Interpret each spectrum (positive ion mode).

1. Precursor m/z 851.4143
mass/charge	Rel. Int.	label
70.065	67	C4H8N+
72.081	22	C4H10N+
74.060	15	C3H8NO+
84.044	15	C4H6NO+
84.081	19	C5H10N+
86.097	100	C5H12N+
120.081	71	C8H10N+
129.102	20
201.124	12	C9H17N2O3+
233.165	32	C14H21N2O+
ID: Tentative composition C38H59N8O14+. Class: Polypeptides. (p = 0.89). Retention 3.1 min.

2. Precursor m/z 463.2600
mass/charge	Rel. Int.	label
70.065	15	C4H8N+
72.081	24	C4H10N+
86.097	100	C5H12N+
150.058	8	C5H12NO2S+
173.129	10	C8H17N2O2+
183.113	11	C9H15N2O2+
187.144	13	C9H19N2O2+
201.123	10	C9H17N2O3+
263.142	18	C11H23N2O3S+
296.196	7	C15H26N3O3+ (C5H13NO3S lost)
ID: Ion C20H39N4O6S+, likely [M+H]+ of C20H38N4O6S; structure open. (p = 0.80). Retention 2.7 min.

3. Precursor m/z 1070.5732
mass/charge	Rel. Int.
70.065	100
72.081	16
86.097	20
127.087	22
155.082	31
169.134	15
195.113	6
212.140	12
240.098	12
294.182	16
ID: Low-mass fragments fit 169.134 C9H17N2O+, 155.082 C7H11N2O2+, 127.087 C6H11N2O+, 86.097 C5H12N+, 72.081 C4H10N+, 70.065 C4H8N+. Retention 3.2 min.

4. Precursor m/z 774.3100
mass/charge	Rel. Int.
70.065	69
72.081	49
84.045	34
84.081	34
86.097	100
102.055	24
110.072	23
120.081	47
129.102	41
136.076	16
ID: Low-mass fragments fit 136.076 C8H10NO+, 120.081 C8H10N+, 110.072 C5H8N3+, 102.055 C4H8NO2+, 86.097 C5H12N+, 84.081 C5H10N+, 84.045 C4H6NO+, 72.081 C4H10N+, 70.065 C4H8N+. Retention 4.0 min.

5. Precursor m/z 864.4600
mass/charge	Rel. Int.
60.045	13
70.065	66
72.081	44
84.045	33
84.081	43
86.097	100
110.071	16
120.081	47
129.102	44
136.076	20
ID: Low-mass fragments fit 136.076 C8H10NO+, 120.081 C8H10N+, 110.071 C5H8N3+, 86.097 C5H12N+, 84.081 C5H10N+, 84.045 C4H6NO+, 72.081 C4H10N+, 70.065 C4H8N+, 60.045 C2H6NO+. Retention 4.4 min.

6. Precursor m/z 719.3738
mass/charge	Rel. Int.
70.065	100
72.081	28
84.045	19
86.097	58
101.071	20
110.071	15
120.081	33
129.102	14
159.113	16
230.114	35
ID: Low-mass fragments fit 159.113 C7H15N2O2+, 120.081 C8H10N+, 110.071 C5H8N3+, 101.071 C4H9N2O+, 86.097 C5H12N+, 84.045 C4H6NO+, 72.081 C4H10N+, 70.065 C4H8N+. Retention 2.9 min.

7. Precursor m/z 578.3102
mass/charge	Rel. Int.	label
70.065	22	C4H8N+
72.081	20	C4H10N+
84.045	12	C4H6NO+
84.081	21	C5H10N+
86.097	100	C5H12N+
104.053	15	C4H10NS+
129.103	21
148.004	36
542.291	15
560.307	7
ID: Tentative composition C29H49NNaO7S+. A better scan would help confirm this. (p = 0.72). Retention 4.4 min.

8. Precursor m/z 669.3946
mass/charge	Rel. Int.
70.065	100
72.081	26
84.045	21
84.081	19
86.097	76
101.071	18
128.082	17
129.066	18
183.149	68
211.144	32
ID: Low-mass fragments fit 129.066 C5H9N2O2+, 128.082 C5H10N3O+, 101.071 C4H9N2O+, 86.097 C5H12N+, 84.081 C5H10N+, 84.045 C4H6NO+, 72.081 C4H10N+, 70.065 C4H8N+. Retention 2.8 min.

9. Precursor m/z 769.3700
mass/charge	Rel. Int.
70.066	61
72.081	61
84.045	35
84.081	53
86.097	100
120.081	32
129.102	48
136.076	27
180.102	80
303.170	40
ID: Low-mass fragments fit 136.076 C8H10NO+, 120.081 C8H10N+, 86.097 C5H12N+, 84.081 C5H10N+, 84.045 C4H6NO+, 72.081 C4H10N+, 70.066 C4H8N+. Retention 4.4 min.

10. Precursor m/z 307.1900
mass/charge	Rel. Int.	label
81.070	5	C6H9+
95.086	3
107.086	3
147.044	3
150.067	4
151.076	100	C9H11O2+ (C9H16O2 lost)
151.112	4
179.049	3
191.108	23	C12H15O2+ (C6H12O2 lost)
203.107	3
ID: Tentatively 5'-Carboxy-gamma-chromanol, Cc1c(O)cc2c(c1C)OC(C)(CCCC(C)C(=O)O)CC2 (C18H26O4, [M+H]+). (p = 0.67). Retention 4.3 min.
Chance of each structure for C18H26O4 [M+H]+: 5'-Carboxy-gamma-chromanol, Cc1c(O)cc2c(c1C)OC(C)(CCCC(C)C(=O)O)CC2, p=0.67; none of these, p=0.33

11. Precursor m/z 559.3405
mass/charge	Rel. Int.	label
70.065	21	C4H8N+
86.097	34	C5H12N+
120.081	11	C8H10N+
126.022	100	C2H8NO3S+
159.117	10	C12H15+
319.241	11	C16H35N2O2S+
337.253	21	C16H37N2O3S+
355.266	9	C21H39O2S+
462.268	21	C26H40NO4S+ (C2H11NO3 lost)
480.278	23	C26H42NO5S+ (C2H9NO2 lost)
ID: Tentative composition C28H51N2O7S+. (p = 0.59). Retention 3.7 min.
Chance of each structure for C28H47NO7S [M+NH4]+: CC(CCC(=O)NCCS(=O)(=O)O)C1CCC2C3C(=O)CC4CC(OCCO)CCC4(C)C3CCC12C (in silico), p=0.11; none of these, p=0.89

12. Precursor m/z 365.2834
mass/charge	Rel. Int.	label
95.086	17	C7H11+
133.101	13	C10H13+
138.055	18
145.101	12	C11H13+
147.117	11	C11H15+
185.133	11	C14H17+ (C12H20O lost)
239.180	14	C18H23+ (C8H14O lost)
265.196	11	C20H25+ (C6H12O lost)
347.274	54	C26H35+ (H2O lost)
365.284	100	precursor
ID: Tentative composition C26H37O+. (p = 0.66). Retention 4.4 min.
Chance of each structure: C=C(C)C1CCC23CC=CC4C(C5(O)CCCC5)CCC42C=CC(C)=C3C1 as [M+H]+, p=0.06; CC(=O)CCCC(C)C1CCC2C3=CC=C4CC(O)CC(O)C4(C)C3CCC21C as [M+H-2H2O]+, p=0.04; none of these, p=0.90

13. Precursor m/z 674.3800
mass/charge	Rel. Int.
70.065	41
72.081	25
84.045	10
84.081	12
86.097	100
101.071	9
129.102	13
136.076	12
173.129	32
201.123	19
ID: Low-mass fragments fit 173.129 C8H17N2O2+, 136.076 C8H10NO+, 101.071 C4H9N2O+, 86.097 C5H12N+, 84.081 C5H10N+, 84.045 C4H6NO+, 72.081 C4H10N+, 70.065 C4H8N+. Retention 2.9 min.

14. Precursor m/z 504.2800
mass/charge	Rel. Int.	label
70.065	100	C4H8N+
72.081	28	C4H10N+
84.045	14	C4H6NO+
84.081	15	C5H10N+
86.097	100	C5H12N+
104.053	23
110.071	18	C5H8N3+
120.081	34	C8H10N+
129.102	19
263.139	30	C14H19N2O3+
ID: Tentative composition C25H38N5O6+. (p = 0.69). Retention 3.2 min.

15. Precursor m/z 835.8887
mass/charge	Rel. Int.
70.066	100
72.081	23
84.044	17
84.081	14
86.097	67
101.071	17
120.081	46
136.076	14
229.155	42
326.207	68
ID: Low-mass fragments fit 136.076 C8H10NO+, 120.081 C8H10N+, 101.071 C4H9N2O+, 86.097 C5H12N+, 84.081 C5H10N+, 84.044 C4H6NO+, 72.081 C4H10N+, 70.066 C4H8N+. Retention 3.3 min.

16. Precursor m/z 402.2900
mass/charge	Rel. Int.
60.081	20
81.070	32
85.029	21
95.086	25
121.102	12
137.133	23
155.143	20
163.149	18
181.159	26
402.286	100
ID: Low-mass fragments fit 163.149 C12H19+, 155.143 C10H19O+, 137.133 C10H17+, 121.102 C9H13+, 95.086 C7H11+, 85.029 C4H5O2+, 81.070 C6H9+, 60.081 C3H10N+. Retention 4.3 min.

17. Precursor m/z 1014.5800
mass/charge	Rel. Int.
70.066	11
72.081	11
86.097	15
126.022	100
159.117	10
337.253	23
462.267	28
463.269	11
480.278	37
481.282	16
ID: Low-mass fragments fit 159.117 C12H15+, 86.097 C5H12N+, 72.081 C4H10N+, 70.066 C4H8N+. Retention 3.7 min.

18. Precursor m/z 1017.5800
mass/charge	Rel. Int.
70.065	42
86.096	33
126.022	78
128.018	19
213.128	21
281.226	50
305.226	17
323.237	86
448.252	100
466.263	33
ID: Low-mass fragments fit 86.096 C5H12N+, 70.065 C4H8N+. Retention 3.7 min.

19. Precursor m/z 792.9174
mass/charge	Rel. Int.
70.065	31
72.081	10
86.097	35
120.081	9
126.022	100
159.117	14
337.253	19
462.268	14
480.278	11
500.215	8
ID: Low-mass fragments fit 159.117 C12H15+, 120.081 C8H10N+, 86.097 C5H12N+, 72.081 C4H10N+, 70.065 C4H8N+. Retention 3.7 min.

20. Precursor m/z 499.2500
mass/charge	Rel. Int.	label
70.065	89	C4H8N+
72.081	38	C4H10N+
84.045	17	C4H6NO+
84.081	15	C5H10N+
86.097	100	C5H12N+
110.071	18	C5H8N3+
120.081	22	C8H10N+
129.102	16
177.055	18	C10H9O3+
499.256	26	precursor
ID: Ion C24H36N4NaO6+, likely [M+Na]+ of C24H36N4O6; structure open. A better scan would help confirm this. (p = 0.80). Retention 3.1 min.
Chance of each structure for C24H36N4O6 [M+Na]+: CCC(C)C(N)C(=O)NC(C(=O)NC(Cc1ccccc1)C(=O)N1CCCC1C(=O)O)C(C)O (in silico), p=0.07; CCC(C)C(NC(=O)C(N)C(C)O)C(=O)NC(Cc1ccccc1)C(=O)N1CCCC1C(=O)O (in silico), p=0.03; none of these, p=0.90

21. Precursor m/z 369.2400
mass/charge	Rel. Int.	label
171.117	10	C13H15+ (C11H18O3 lost)
183.117	9	C14H15+ (C10H18O3 lost)
199.149	8	C15H19+ (C9H14O3 lost)
207.066	24
209.133	11	C16H17+ (C8H16O3 lost)
227.145	9
253.196	8	C19H25+ (C5H8O3 lost)
333.222	24	C24H29O+ (2 H2O lost)
351.232	53	C24H31O2+ (H2O lost)
369.243	100	precursor
ID: Tentative composition C24H33O3+. (p = 0.80). Retention 4.4 min.

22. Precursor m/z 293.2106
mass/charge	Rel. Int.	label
55.055	17	C4H7+
95.049	42	C6H7O+ (C12H22O2 lost)
108.081	23
150.091	21
151.112	55	C10H15O+ (C8H14O2 lost)
163.111	23	C11H15O+ (C7H14O2 lost)
168.102	100
223.133	20	C13H19O3+ (C5H10 lost)
275.201	18	C18H27O2+ (H2O lost)
293.211	72	precursor
ID: The ion is C18H29O3+. (p = 1.00). Retention 3.9 min.

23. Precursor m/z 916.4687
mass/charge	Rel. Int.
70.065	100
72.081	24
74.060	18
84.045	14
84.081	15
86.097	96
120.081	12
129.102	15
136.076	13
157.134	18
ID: Low-mass fragments fit 157.134 C8H17N2O+, 136.076 C8H10NO+, 120.081 C8H10N+, 86.097 C5H12N+, 84.081 C5H10N+, 84.045 C4H6NO+, 74.060 C3H8NO+, 72.081 C4H10N+, 70.065 C4H8N+. Retention 3.8 min.

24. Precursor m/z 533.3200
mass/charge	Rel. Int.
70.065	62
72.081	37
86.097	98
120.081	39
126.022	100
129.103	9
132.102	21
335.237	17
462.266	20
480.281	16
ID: Low-mass fragments fit 132.102 C6H14NO2+, 120.081 C8H10N+, 86.097 C5H12N+, 72.081 C4H10N+, 70.065 C4H8N+. Retention 3.8 min.

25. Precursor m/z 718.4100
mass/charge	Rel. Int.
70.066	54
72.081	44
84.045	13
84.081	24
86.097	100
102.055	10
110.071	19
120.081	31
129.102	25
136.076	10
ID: Low-mass fragments fit 136.076 C8H10NO+, 120.081 C8H10N+, 110.071 C5H8N3+, 102.055 C4H8NO2+, 86.097 C5H12N+, 84.081 C5H10N+, 84.045 C4H6NO+, 72.081 C4H10N+, 70.066 C4H8N+. Retention 3.9 min.

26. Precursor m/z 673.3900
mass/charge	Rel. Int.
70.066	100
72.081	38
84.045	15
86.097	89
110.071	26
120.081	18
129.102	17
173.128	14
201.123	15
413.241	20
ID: Low-mass fragments fit 173.128 C8H17N2O2+, 120.081 C8H10N+, 110.071 C5H8N3+, 86.097 C5H12N+, 84.045 C4H6NO+, 72.081 C4H10N+, 70.066 C4H8N+. Retention 3.0 min.

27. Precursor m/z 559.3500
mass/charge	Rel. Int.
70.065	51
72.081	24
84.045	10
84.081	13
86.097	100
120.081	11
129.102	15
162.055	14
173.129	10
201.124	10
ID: Low-mass fragments fit 173.129 C8H17N2O2+, 120.081 C8H10N+, 86.097 C5H12N+, 84.081 C5H10N+, 84.045 C4H6NO+, 72.081 C4H10N+, 70.065 C4H8N+. Retention 3.1 min.

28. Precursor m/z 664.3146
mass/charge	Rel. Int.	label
70.065	55	C4H8N+
72.081	30	C4H10N+
86.097	100	C5H12N+
104.053	17	C4H10NS+
120.081	10	C8H10N+
143.118	14	C7H15N2O+
171.113	10	C8H15N2O2+
186.124	35	C8H16N3O2+
189.069	16
214.119	16	C9H16N3O3+
ID: Ion C27H50N7O8S2+, likely [M+H]+ of C27H49N7O8S2; structure open. Class: Carboxylic acids and derivatives. (p = 0.90). Retention 3.1 min.
Chance of each structure for C27H49N7O8S2 [M+H]+: CCC(C)C(NC(=O)CNC(=O)C(N)CCSC)C(=O)NC(CC(N)=O)C(=O)NC(C(=O)NC(CCSC)C(=O)O)C(C)C (in silico), p=0.12; none of these, p=0.88

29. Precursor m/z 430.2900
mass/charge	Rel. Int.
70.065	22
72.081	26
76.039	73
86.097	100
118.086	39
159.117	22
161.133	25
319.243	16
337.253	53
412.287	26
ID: Low-mass fragments fit 161.133 C12H17+, 159.117 C12H15+, 118.086 C5H12NO2+, 86.097 C5H12N+, 76.039 C2H6NO2+, 72.081 C4H10N+, 70.065 C4H8N+. Retention 4.0 min.

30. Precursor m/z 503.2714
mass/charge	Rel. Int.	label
70.065	43	C4H8N+
72.081	21	C4H10N+
84.045	13	C4H6NO+
84.081	23	C5H10N+
86.097	100	C5H12N+
120.081	17	C8H10N+
129.102	25
197.129	14	C10H17N2O2+
215.139	21	C10H19N2O3+
243.134	34	C11H19N2O4+
ID: Tentative composition C22H39N4O9+. (p = 0.74). Retention 2.5 min.

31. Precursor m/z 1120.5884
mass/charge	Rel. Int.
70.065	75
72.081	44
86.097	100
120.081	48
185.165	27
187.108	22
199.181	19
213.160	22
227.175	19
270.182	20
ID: Low-mass fragments fit 120.081 C8H10N+, 86.097 C5H12N+, 72.081 C4H10N+, 70.065 C4H8N+. Retention 3.8 min.

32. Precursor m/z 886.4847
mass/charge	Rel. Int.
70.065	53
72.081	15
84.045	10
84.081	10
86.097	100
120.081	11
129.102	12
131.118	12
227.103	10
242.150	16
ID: Low-mass fragments fit 131.118 C6H15N2O+, 120.081 C8H10N+, 86.097 C5H12N+, 84.081 C5H10N+, 84.045 C4H6NO+, 72.081 C4H10N+, 70.065 C4H8N+. Retention 3.2 min.

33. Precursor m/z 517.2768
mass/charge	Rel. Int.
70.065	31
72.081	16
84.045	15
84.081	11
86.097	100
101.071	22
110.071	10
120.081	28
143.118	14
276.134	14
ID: Low-mass fragments fit 143.118 C7H15N2O+, 120.081 C8H10N+, 110.071 C5H8N3+, 101.071 C4H9N2O+, 86.097 C5H12N+, 84.081 C5H10N+, 84.045 C4H6NO+, 72.081 C4H10N+, 70.065 C4H8N+. Formula candidates: C25H37N6O6+ 0.12. Retention 3.3 min.

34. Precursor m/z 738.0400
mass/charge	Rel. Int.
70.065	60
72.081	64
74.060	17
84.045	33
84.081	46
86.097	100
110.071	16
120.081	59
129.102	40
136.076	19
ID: Low-mass fragments fit 136.076 C8H10NO+, 120.081 C8H10N+, 110.071 C5H8N3+, 86.097 C5H12N+, 84.081 C5H10N+, 84.045 C4H6NO+, 74.060 C3H8NO+, 72.081 C4H10N+, 70.065 C4H8N+. Retention 4.0 min.

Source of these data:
Organism or sample type: Mus musculus
Instrument: Q Exactive
Material: jejunum
Method: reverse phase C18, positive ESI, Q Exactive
Extract: methanol-water (1:1)
Dataset: ABX 3D Mouse Plates 1-16
Repository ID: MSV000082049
